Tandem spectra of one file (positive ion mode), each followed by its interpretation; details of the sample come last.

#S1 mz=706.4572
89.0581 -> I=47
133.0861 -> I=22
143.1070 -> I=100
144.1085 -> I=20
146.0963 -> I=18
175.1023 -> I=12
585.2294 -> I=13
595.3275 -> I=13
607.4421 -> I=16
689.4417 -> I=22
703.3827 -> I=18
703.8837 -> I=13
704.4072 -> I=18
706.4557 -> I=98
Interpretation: Ion formula probably C32H68NO15+. This scan alone may not settle the call. Retention 4.4 min.

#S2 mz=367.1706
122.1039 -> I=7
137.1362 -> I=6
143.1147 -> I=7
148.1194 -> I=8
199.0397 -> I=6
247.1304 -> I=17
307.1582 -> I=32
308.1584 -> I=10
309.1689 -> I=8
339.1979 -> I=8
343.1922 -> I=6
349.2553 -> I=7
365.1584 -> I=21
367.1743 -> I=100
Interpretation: Ion formula probably C17H28NaO7+. This scan alone may not settle the call. Retention 4.4 min.

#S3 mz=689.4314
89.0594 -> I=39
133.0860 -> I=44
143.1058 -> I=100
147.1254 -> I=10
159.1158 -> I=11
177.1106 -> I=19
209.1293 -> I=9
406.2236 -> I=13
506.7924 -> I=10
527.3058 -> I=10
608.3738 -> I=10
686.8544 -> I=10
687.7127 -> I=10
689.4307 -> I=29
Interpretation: Ion formula probably C32H65O15+. Another ion of the same compound would help confirm this. Retention 4.4 min.

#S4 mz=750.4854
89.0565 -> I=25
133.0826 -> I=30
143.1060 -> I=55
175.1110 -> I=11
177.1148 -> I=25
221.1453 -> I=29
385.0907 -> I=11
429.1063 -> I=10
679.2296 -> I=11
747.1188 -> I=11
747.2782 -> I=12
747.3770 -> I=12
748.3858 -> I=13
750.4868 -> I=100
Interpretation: Ion formula probably C34H72NO16+. This scan alone may not settle the call. Retention 4.5 min.

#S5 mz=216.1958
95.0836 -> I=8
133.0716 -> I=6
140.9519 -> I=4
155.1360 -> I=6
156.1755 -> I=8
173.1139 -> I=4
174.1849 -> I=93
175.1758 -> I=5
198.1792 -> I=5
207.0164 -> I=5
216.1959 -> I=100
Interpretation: Neutral losses: C2H2O to 174.1849. Likely formula C12H25NO2 ([M+H]+, ion C12H26NO2+). This scan alone may not settle the call. Retention 4.5 min.

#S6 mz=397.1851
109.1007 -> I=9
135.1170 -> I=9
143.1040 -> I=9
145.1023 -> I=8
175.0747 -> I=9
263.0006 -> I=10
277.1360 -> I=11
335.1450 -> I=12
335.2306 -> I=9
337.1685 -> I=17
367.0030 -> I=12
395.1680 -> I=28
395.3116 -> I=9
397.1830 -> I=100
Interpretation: Low-mass fragments fit 135.1170 C10H15+, 109.1007 C8H13+. Retention 4.5 min.

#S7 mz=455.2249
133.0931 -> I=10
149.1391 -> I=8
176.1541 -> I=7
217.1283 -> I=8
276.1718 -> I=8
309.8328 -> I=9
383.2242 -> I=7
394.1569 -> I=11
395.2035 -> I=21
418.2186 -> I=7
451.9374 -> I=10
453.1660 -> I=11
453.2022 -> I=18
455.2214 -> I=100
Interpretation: Neutral losses: C2H4O2 to 395.2035. Low-mass fragments fit 149.1391 C5H17N4O+. Retention 4.5 min.

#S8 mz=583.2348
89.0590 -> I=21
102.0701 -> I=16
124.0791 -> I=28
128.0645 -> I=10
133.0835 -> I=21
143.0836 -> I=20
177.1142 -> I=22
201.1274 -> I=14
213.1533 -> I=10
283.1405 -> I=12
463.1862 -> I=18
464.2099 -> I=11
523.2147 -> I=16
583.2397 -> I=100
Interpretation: Neutral losses: C2H4O2 to 523.2147. Low-mass fragments fit 89.0590 C4H9O2+. Retention 4.5 min.

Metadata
Organism: Homo sapiens
Mass spectrometer: maXis impact HD
Preparation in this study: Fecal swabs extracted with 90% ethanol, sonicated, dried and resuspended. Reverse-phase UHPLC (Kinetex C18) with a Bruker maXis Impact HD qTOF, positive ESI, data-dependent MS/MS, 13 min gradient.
Material: stool (fecal swab)
Extract: 90% ethanol-water
Method: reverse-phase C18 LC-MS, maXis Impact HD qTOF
Dataset: American Gut Phase 1 - Metabolomics
Keywords: human, stool, fecal, metabolome
